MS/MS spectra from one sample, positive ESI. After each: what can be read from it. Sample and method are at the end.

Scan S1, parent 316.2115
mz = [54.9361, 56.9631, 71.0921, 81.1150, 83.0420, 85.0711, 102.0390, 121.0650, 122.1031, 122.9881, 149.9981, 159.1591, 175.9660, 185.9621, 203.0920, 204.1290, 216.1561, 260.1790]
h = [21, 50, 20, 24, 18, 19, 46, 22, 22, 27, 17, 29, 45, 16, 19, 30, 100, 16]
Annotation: Ion formula probably C16H30NO5+. Retention time: 1248 s.

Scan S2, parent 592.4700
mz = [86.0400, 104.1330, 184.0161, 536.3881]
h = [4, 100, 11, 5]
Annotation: Composition C32H67NO6P+; not identified further. A better scan would help confirm this. Some main peaks are unassigned, so the spectrum may be mixed. Retention time: 1259 s.

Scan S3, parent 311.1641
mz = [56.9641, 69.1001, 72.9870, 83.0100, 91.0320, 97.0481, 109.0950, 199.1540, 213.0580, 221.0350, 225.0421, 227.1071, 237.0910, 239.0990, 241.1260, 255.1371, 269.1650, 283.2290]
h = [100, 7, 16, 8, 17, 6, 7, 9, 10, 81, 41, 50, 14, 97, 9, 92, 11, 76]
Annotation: Ion formula probably C20H23O3+. Some main peaks are unassigned, so the spectrum may be mixed. Retention time: 1268 s.

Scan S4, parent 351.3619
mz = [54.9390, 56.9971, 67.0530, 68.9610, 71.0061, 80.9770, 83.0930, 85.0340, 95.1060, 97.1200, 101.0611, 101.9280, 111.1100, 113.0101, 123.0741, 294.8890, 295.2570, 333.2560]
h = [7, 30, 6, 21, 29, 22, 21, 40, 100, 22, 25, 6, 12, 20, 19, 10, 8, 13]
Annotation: No confident match or formula. Retention time: 1250 s.

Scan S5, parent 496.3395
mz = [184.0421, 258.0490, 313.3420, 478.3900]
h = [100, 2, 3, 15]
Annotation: Ion formula probably C24H51NO7P+. A better scan would help confirm this. Retention time: 1231 s.

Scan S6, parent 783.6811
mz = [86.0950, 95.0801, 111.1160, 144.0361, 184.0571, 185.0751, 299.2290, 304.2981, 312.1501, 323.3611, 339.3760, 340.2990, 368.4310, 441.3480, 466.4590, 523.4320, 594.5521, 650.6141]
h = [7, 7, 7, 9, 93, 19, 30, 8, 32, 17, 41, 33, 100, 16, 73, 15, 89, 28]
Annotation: Unassigned. Retention time: 1226 s.

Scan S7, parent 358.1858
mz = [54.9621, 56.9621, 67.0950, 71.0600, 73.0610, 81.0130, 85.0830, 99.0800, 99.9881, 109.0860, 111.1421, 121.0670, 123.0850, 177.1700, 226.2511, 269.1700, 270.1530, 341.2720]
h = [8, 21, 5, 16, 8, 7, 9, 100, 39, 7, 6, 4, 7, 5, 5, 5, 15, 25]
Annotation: Ion formula probably C17H28NO7+. Estimated probability 0.57. Retention time: 1241 s.
Peak assignments: 270.1530 = C10H24NO7+ (C7H4 lost); 99.0800 = C6H11O+

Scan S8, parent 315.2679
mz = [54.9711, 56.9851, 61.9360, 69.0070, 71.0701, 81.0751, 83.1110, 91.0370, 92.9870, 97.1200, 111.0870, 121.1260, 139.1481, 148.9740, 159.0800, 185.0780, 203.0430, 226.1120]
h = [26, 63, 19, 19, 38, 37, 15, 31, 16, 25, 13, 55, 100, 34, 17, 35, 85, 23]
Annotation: No confident match or formula. Retention time: 1242 s.

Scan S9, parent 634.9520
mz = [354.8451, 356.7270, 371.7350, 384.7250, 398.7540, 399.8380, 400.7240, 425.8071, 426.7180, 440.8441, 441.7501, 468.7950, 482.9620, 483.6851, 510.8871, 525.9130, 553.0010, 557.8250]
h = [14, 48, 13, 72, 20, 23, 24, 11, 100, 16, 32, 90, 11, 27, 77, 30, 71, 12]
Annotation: Likely inorganic or metal-containing ion. Estimated probability 0.65. Retention time: 1244 s.

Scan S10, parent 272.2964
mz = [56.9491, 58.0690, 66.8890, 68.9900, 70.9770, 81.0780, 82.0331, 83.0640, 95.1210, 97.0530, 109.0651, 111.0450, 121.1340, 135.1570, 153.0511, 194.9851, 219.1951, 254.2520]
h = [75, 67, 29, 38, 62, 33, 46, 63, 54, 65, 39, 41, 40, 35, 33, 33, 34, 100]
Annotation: No confident match or formula. Retention time: 1256 s.

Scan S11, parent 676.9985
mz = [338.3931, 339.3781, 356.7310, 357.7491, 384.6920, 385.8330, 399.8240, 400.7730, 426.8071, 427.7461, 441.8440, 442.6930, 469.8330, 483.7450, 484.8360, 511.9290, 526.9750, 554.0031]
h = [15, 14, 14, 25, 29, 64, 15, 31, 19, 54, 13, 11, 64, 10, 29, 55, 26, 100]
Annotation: Likely inorganic or metal-containing ion. Estimated probability 0.65. Retention time: 1244 s.

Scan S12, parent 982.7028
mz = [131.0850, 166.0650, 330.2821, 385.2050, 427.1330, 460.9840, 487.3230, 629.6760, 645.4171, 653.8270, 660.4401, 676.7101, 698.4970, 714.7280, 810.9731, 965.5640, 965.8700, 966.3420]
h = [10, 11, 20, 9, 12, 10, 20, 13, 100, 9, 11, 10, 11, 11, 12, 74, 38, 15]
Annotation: Unknown. Retention time: 1230 s.

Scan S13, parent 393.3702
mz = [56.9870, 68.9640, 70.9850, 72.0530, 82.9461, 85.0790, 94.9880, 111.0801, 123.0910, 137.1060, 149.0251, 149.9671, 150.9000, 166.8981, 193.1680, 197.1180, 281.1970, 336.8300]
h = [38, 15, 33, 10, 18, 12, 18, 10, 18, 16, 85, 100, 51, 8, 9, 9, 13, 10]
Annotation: No annotation. Retention time: 1255 s.

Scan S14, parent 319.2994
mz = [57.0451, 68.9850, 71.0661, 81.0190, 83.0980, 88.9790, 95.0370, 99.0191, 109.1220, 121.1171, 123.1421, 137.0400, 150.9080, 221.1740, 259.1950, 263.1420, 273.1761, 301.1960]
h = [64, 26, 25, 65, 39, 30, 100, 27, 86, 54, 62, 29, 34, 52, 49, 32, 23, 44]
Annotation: Not annotated. Retention time: 1263 s.

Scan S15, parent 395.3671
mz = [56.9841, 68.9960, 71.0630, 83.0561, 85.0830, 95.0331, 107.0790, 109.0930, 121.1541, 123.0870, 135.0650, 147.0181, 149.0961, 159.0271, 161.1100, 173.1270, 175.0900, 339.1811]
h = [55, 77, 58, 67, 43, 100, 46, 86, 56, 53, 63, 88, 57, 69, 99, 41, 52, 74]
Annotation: No confident match or formula. Retention time: 1234 s.

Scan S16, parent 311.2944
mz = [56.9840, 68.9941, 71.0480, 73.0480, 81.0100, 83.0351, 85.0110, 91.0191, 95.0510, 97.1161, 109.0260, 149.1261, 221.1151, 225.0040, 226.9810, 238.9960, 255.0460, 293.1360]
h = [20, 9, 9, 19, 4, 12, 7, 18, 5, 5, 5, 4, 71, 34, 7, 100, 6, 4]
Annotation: Ion formula probably C20H39O2+. Some main peaks are unassigned, so the spectrum may be mixed. Retention time: 1264 s.

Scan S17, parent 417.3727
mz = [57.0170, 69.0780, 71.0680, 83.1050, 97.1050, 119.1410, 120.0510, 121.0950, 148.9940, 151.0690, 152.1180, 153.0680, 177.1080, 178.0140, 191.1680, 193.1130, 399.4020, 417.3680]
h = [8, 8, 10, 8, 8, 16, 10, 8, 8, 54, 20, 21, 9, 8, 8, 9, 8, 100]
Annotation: Unknown. Retention time: 1247 s.

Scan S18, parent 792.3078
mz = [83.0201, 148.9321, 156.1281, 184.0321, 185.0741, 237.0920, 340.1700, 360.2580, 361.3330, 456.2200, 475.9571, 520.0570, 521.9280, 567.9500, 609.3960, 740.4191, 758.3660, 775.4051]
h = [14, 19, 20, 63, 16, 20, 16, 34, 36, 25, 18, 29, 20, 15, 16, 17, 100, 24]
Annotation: No confident match or formula. Retention time: 1251 s.

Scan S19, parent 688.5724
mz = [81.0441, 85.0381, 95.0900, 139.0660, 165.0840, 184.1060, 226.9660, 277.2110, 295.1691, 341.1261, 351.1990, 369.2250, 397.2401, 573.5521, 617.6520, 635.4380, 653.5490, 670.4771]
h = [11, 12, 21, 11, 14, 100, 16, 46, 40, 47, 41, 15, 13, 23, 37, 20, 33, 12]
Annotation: Unassigned. Retention time: 1236 s.

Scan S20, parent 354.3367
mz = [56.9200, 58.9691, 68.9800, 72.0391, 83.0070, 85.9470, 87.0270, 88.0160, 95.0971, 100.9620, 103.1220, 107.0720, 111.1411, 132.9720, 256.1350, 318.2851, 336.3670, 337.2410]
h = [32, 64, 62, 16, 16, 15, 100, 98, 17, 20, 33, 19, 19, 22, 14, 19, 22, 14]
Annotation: Ion formula probably C22H44NO2+. Retention time: 1260 s.

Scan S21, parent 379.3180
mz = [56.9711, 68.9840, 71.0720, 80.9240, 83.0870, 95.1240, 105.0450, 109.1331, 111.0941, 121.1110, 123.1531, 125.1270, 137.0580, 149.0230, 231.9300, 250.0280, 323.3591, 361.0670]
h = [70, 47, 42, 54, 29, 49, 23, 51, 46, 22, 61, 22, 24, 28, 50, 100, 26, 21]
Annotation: No annotation. Retention time: 1259 s.

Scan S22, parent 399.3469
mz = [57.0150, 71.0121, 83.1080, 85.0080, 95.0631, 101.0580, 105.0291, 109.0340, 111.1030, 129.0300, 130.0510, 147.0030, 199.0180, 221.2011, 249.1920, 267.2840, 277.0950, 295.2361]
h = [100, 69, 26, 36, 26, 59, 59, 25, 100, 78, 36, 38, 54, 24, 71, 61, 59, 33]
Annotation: Ion formula probably C24H47O4+. Some main peaks are unassigned, so the spectrum may be mixed. Retention time: 1269 s.

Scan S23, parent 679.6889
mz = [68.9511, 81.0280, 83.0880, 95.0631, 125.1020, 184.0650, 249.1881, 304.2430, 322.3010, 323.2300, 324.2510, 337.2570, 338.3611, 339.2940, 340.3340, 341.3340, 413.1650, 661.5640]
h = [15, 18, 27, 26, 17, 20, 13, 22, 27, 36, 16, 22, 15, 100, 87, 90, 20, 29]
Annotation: Unassigned. Retention time: 1227 s.

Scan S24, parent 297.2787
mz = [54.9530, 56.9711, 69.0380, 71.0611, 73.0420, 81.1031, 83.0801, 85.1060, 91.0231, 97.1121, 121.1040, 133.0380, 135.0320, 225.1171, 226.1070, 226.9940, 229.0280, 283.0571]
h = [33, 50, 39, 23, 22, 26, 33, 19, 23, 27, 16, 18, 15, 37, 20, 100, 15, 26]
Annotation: Not annotated. Retention time: 1257 s.

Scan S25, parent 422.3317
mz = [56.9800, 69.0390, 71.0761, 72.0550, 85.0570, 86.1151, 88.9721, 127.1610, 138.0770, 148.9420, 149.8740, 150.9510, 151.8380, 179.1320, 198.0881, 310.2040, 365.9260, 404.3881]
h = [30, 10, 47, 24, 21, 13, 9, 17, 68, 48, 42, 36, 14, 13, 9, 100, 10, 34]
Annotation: No annotation. Retention time: 1244 s.

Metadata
Source: Homo sapiens
Acquired on: Orbitrap Eclipse
Study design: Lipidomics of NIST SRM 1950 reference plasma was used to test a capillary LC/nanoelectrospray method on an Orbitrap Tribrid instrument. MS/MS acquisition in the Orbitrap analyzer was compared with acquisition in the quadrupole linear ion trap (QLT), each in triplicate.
Sample metadata: method: MS/MS in quadrupole linear ion trap; material: plasma (NIST SRM 1950 reference material)
Study: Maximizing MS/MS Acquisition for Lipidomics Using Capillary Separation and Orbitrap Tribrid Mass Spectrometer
